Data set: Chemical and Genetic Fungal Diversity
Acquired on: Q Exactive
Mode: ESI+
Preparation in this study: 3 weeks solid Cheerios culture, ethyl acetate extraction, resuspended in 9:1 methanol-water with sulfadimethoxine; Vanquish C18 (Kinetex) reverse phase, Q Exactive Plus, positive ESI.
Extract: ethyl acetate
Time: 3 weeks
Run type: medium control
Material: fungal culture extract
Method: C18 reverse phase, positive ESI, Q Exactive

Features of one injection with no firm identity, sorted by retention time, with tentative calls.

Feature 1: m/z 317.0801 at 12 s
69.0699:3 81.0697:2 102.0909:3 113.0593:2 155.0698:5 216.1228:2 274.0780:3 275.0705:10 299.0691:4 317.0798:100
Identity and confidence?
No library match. Formula: undetermined. Precursor loses H2O to 299.0691, C2H2O to 275.0705. Small ions: 155.0698 C8H11O3+, 113.0593 C6H9O2+, 102.0909 C5H12NO+, 81.0697 C6H9+, 69.0699 C5H9+.

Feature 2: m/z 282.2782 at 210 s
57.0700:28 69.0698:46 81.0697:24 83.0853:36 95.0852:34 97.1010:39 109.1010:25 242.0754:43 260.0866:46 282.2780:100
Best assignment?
Composition C18H36NO+; not identified further. Class: Fatty Acyls. (p = 0.99).
Fragment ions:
  57.0700: C4H9+
  69.0698: C5H9+
  81.0697: C6H9+
  83.0853: C6H11+
  95.0852: C7H11+
  97.1010: C7H13+
  109.1010: C8H13+
  282.2780: C18H36NO+ precursor

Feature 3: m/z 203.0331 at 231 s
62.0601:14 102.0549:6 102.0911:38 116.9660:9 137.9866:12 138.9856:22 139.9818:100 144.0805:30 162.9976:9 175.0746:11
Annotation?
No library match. Formula: undetermined. Small ions: 62.0601 C2H8NO+.

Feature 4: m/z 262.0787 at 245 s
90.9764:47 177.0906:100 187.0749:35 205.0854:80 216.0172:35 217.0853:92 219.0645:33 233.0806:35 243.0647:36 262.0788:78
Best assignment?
Ion C14H13O5+, likely [M+H]+ of C14H12O5; structure open. The selected precursor is its M+1 isotope peak. (p = 0.77)

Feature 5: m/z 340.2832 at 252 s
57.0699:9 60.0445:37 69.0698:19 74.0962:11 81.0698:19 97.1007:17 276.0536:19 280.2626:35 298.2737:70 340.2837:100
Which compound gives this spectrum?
Ion C20H38NO3+, likely [M+H]+ of C20H37NO3; structure open. (p = 0.76).
Fragment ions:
  57.0699: C4H9+
  60.0445: C2H6NO+
  69.0698: C5H9+
  74.0962: C4H12N+
  81.0698: C6H9+
  97.1007: C7H13+
  280.2626: C18H34NO+
  298.2737: C18H36NO2+
  340.2837: C20H38NO3+ precursor

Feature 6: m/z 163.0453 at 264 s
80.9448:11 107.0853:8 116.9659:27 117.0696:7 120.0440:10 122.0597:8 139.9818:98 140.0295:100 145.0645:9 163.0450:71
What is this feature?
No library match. Formula: undetermined. Small ions: 117.0696 C9H9+.

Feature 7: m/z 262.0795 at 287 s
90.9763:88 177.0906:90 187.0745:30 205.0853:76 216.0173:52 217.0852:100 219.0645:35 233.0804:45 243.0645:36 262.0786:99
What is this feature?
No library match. Formula: undetermined.

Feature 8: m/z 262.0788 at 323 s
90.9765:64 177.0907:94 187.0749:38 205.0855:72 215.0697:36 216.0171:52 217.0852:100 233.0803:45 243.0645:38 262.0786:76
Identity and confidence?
Best ion formula, uncertain: C14H13O5+. The selected precursor is its M+1 isotope peak. (p = 0.63)
